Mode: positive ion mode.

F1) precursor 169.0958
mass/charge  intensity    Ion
70.067       100
72.043       40           C3H6NO+ (loss of C5H7NO)
86.059       39           C4H8NO+ (loss of C4H5NO)
100.074      19           C5H10NO+ (loss of C3H3NO)
124.071      19
98.046       18
97.040       16           C4H5N2O+ (loss of C4H8O)
169.098      16           precursor
72.079       13           C4H10N+ (loss of C4H3NO2)
144.867      12
69.058       11
113.104      11
151.053      11
84.960       9
97.077       9            C5H9N2+ (loss of C3H4O2)
71.072       8
112.914      8
55.052       7            C4H7+
91.001       6
86.093       6
97.012       6
153.069      6
71.049       5            C4H7O+ (loss of C4H6N2O)
125.076      5
72.939       5
84.048       4
129.061      4
142.102      3
126.042      2
Annotation?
Ion formula probably C8H13N2O2+. RT 0.7 min.

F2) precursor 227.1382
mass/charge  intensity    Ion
68.048       100          C4H6N+
86.059       87           C4H8NO+
86.096       24           C5H12N+
58.065       17           C3H8N+
72.042       16
80.048       10           C5H6N+
69.055       8
56.048       8            C3H6N+
94.065       7            C6H8N+
153.063      6
84.045       6            C4H6NO+
170.068      6
87.066       6
70.063       6
106.061      5
136.115      5
81.054       4
113.039      4            C9H5+
69.068       4
87.099       4
55.016       4
98.049       4
97.036       3
53.038       3
77.038       3
126.038      2
57.021       2
120.066      2
95.058       2
97.074       2
76.079       2
70.049       2
71.032       2
96.041       2
127.046      2
181.070      2
What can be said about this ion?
[M+H]+ of C11H18N2O3; a weak lead is cyclo(L-Leu-L-4-Hyp), CC(C)CC1NC(=O)C2CC(O)CN2C1=O or something close to it. RT 0.9 min.
Possible structures for C11H18N2O3 [M+H]+ (probability): cyclo(L-Leu-L-4-Hyp), CC(C)CC1NC(=O)C2CC(O)CN2C1=O: 0.22 | CC(C)CC1NC(=O)C2C(O)CCN2C1=O: 0.06 | CCC(C)C1NC(=O)C2CC(O)CN2C1=O: 0.04 | CCC(C)C1NC(=O)C2C(O)CCN2C1=O: 0.04 | not listed: 0.64

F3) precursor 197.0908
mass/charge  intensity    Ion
86.060       100          C4H8NO+
68.049       95           C4H6N+
56.050       43           C3H6N+
58.065       35           C3H8N+
55.017       29           C3H3O+
141.066      28           C6H9N2O2+ (loss of C3H4O)
84.045       25           C4H6NO+
54.043       17
72.064       11
53.036       10
179.905      10
59.070       9
102.055      8            C4H8NO2+ (loss of C5H5NO)
87.063       7
123.053      7            C6H7N2O+ (loss of C3H6O2)
81.043       6            C4H5N2+
112.991      6
96.043       5            C5H6NO+
113.068      4
152.051      4
54.033       4
94.028       3
56.011       3
108.083      3
69.052       2
152.073      2
82.031       1
What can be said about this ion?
Likely formula C9H12N2O3 ([M+H]+, ion C9H13N2O3+). RT 0.4 min.
Possible structures for C9H12N2O3 [M+H]+ (probability): C=CCN1C(=O)N2CCCC2(O)C1=O: 0.04 | C=CCN1C(=O)C2CC(O)CN2C1=O (in silico): 0.03 | C=CC1NC(=O)C2CC(O)CN2C1=O (in silico): 0.03 | O=C1C2CC(O)CN2C(=O)N1C1CC1 (in silico): 0.03 | not listed: 0.87

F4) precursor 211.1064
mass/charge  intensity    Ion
86.060       100          C4H8NO+
211.105      100          precursor
70.065       99           C4H8N+
98.058       55
114.053      41           C5H8NO2+ (loss of C5H7NO)
68.049       35           C4H6N+
72.081       28           C4H10N+
170.065      25
122.094      21
185.132      18
186.128      15
80.050       14           C5H6N+
69.055       14
196.097      13
142.924      12
73.086       12
169.005      11
115.060      10
100.075      9            C5H10NO+
144.084      9
208.993      8
88.061       8
125.078      7
152.107      7            C9H14NO+ (loss of CHNO2)
165.099      7
84.077       6
125.068      6
171.078      6
195.116      5
143.081      4
100.118      3
168.129      3
167.118      2
139.130      2
Best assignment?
Likely formula C10H14N2O3 ([M+H]+, ion C10H15N2O3+). RT 0.5 min.
Possible structures for C10H14N2O3 [M+H]+ (probability): Cyclic-Pro-hyp, O=C1C2CC(O)CN2C(=O)C2CCCN12: 0.38 | Pelopurin A, O=C1C2CCCN2C(=O)C2(O)CCCN12: 0.04 | not listed: 0.58

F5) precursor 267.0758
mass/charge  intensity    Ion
267.077      100          precursor
203.079      27           C9H12N2NaO2+ (loss of CH4OS)
204.083      3
86.988       1
227.022      1
176.057      1
Best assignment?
Ion formula probably C10H16N2NaO3S+. RT 0.5 min.
Possible structures for C10H16N2O3S [M+Na]+ (probability): Cyclo(L-Pro-OMet), C[S+]([O-])CCC1NC(=O)C2CCCN2C1=O: 0.41 | not listed: 0.59

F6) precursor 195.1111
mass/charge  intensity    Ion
70.065       100          C4H8N+
98.060       62           C5H8NO+ (loss of C5H7NO)
195.114      33           precursor
84.045       23           C4H6NO+
169.130      18
113.107      16           C6H13N2+ (loss of C4H2O2)
141.103      12           C7H13N2O+ (loss of C3H2O)
85.040       12           C3H5N2O+
86.095       10           C5H12N+
101.070      9            C4H9N2O+ (loss of C6H6O)
69.070       9            C5H9+
71.066       8
82.065       6            C5H8N+
151.117      6
152.103      6
84.080       6            C5H10N+
124.075      5            C7H10NO+ (loss of C3H5NO)
57.072       5
99.016       4
127.046      4
96.081       4
89.057       4
99.063       3
86.059       3
141.063      3
125.029      3
138.051      3
124.098      3
81.070       3
57.034       3
97.052       3
151.128      3
54.031       2
123.093      2
169.097      2
97.063       2
What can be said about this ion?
Ion formula probably C10H15N2O2+. This scan alone may not settle the call. RT 0.9 min.

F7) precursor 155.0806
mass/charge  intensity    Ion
70.066       100          C4H8N+ (loss of C3H3NO2)
155.079      48           precursor
82.065       33           C5H8N+ (loss of C2H3NO2)
127.086      17           C6H11N2O+ (loss of CO)
71.068       8
85.040       7            C3H5N2O+ (loss of C4H6O)
99.089       6
84.958       5
72.051       4
98.057       4
55.056       3
113.035      3
112.900      2
67.043       2
58.027       2
83.067       2
128.086      2
100.079      1
Best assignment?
Likely Cyclo-prolylglycine, O=C1NCC(=O)N2CCCC12 or a close isomer (C7H10N2O2, [M+H]+). RT 0.4 min.
Possible structures for C7H10N2O2 [M+H]+ (probability): Cyclo-prolylglycine, O=C1NCC(=O)N2CCCC12: 0.89 | not listed: 0.11

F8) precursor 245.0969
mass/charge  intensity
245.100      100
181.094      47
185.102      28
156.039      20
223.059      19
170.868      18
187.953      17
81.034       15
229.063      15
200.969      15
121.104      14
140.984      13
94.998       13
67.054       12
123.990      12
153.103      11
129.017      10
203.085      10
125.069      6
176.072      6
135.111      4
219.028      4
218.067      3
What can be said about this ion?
Mass differences fit C2H2O to 203.085. Small ions: 135.111 C5H15N2O2+. Formula: undetermined. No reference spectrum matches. RT 0.5 min.

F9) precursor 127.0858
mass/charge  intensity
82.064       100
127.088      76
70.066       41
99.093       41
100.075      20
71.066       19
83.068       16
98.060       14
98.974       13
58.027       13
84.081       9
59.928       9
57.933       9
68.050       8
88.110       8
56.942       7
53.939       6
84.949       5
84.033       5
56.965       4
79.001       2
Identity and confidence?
Mass differences fit HCN to 100.075, CH3NO to 82.064. Small ions: 84.081 C5H10N+, 70.066 C4H8N+, 68.050 C4H6N+. Commonly read as 70.066 (proline immonium), though other structures fit. Formula: undetermined. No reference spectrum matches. RT 0.5 min.

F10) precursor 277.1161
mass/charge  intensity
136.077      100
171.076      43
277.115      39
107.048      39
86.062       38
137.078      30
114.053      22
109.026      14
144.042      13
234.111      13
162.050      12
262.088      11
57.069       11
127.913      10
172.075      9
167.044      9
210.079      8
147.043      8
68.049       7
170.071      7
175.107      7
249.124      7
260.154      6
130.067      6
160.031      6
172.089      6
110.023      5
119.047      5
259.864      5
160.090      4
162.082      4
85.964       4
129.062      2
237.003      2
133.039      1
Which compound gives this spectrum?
Ion formula probably C14H17N2O4+. RT 0.8 min.

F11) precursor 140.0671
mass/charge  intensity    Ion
140.068      100          precursor
96.079       52           C4H11NNa+ (loss of CO2)
86.058       12
97.084       11
114.034      7
84.963       4
81.059       4
52.997       4
98.056       3            C3H9NNaO+ (loss of C2H2O)
111.044      3
124.049      3
106.062      3
115.021      3
98.969       2
101.017      2
70.061       2
69.020       2
85.011       2
70.956       2
114.945      2
88.984       1
98.950       1
80.994       1
Which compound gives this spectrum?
Ion formula probably C5H11NNaO2+. This scan alone may not settle the call. RT 0.5 min.

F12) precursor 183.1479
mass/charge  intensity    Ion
70.063       100          C4H8N+
138.125      76
98.059       11           C5H8NO+ (loss of C5H11N)
72.085       9
72.041       9
96.076       9
86.096       8            C5H12N+ (loss of C5H7NO)
71.085       7            C5H11+
105.030      7
139.125      7
55.051       6
110.058      6
71.067       6
119.086      5            C9H11+ (loss of CH8N2O)
155.154      5            C9H19N2+ (loss of CO)
69.066       4
127.080      4
110.034      3
97.975       3
71.049       3
67.052       3
69.053       3
84.039       3
111.064      3
109.083      3
142.067      3
86.056       2
79.051       2
99.948       2
54.036       2
95.069       1
137.104      1
140.139      1
153.850      1
166.147      1
What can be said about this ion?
Composition C10H19N2O+; not identified further. This scan alone may not settle the call. RT 1.2 min.

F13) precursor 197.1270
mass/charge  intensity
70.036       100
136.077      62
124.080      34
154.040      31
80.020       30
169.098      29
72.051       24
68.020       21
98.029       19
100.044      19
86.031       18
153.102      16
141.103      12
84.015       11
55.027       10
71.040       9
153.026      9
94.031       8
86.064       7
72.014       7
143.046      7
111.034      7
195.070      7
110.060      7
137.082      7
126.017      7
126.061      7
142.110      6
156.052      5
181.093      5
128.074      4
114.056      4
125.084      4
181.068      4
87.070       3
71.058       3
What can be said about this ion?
Composition C10H17N2O2+; not identified further. This scan alone may not settle the call. Much of the strong signal is not assigned to this ion. RT 1.0 min.

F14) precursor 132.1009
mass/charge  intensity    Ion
58.066       100          C3H8N+ (loss of C3H6O2)
132.101      96           precursor
59.073       67
91.055       30
107.050      25
73.027       23           C3H5O2+ (loss of C3H9N)
60.081       22           C3H10N+ (loss of C3H4O2)
77.037       14
104.985      12
72.034       11
104.055      7
72.936       7
119.050      7
55.016       6            C3H3O+ (loss of C3H11NO)
100.006      6
62.931       5
79.056       5
108.045      5
88.978       3
115.054      3
79.968       2
106.076      2
121.092      2
89.033       2
65.039       1
106.106      1
Identity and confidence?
Composition C6H14NO2+; not identified further. This scan alone may not settle the call. RT 0.7 min.
Possible structures (probability): (2-hydroxy-3-oxopropyl)-trimethylazanium, C[N+](C)(C)CC(O)C=O as [M]+: 0.17 | Beta-alanine betaine, C[N+](C)(C)CCC(=O)[O-] as [M+H]+: 0.13 | not listed: 0.70

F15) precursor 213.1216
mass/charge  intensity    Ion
86.058       100          C4H8NO+
213.121      63           precursor
72.079       52
122.096      44           C8H12N+ (loss of C2H5NO3)
68.048       34           C4H6N+
185.129      33           C9H17N2O2+ (loss of CO)
139.123      27           C8H15N2+ (loss of C2H2O3)
186.129      22
170.067      22
100.074      21           C5H10NO+
70.062       18
80.047       8
69.052       8
58.071       7
141.110      7
171.084      7
126.088      7
60.043       6            C2H6NO+
140.123      6
157.128      5
117.051      5
73.077       5            C3H9N2+
82.064       5            C5H8N+
115.051      5            C4H7N2O2+ (loss of C6H10O)
158.109      5
123.092      5            C7H11N2+ (loss of C3H6O3)
84.942       4
95.057       4
140.065      4
211.107      4
110.099      4
140.106      3
87.070       3
87.060       3
170.120      3
129.061      2
What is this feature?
Likely formula C10H16N2O3 ([M+H]+, ion C10H17N2O3+). This scan alone may not settle the call. RT 0.7 min.
Possible structures for C10H16N2O3 [M+H]+ (probability): CC(C)C1NC(=O)C2CC(O)CN2C1=O: 0.43 | CC(C)C1NC(=O)C2C(O)CCN2C1=O: 0.06 | not listed: 0.51

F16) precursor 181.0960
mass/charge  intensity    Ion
181.096      100          precursor
125.071      98           C6H9N2O+ (loss of C3H4O)
70.065       31           C4H8N+
84.045       22           C4H6NO+ (loss of C5H7NO)
85.037       14
127.862      13
69.031       11
155.128      11
153.064      10           C7H9N2O2+ (loss of C2H4)
126.069      8
141.054      7
83.046       7
151.081      6
153.094      6
51.940       6
127.086      6            C6H11N2O+ (loss of C3H2O)
106.068      6
82.065       5            C5H8N+ (loss of C4H5NO2)
138.091      4            C8H12NO+ (loss of HNCO)
126.089      4
101.065      4
108.080      4            C7H10N+ (loss of C2H3NO2)
85.988       4
55.052       4
168.977      4
86.061       4
140.048      4
122.102      3
142.028      3
164.067      3
97.077       2
98.060       2
156.026      2
Which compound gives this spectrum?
Ion formula probably C9H13N2O2+. RT 0.6 min.

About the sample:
Mass spectrometer: Agilent QTOF
Preparation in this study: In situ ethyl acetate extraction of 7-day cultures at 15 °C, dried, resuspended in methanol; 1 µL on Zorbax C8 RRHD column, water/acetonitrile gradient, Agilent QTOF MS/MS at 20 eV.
Run type: medium control
Medium: CGA
Project: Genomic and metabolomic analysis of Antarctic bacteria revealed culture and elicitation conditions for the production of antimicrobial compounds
Keywords: Metabolome, Antarctic, Bacteria
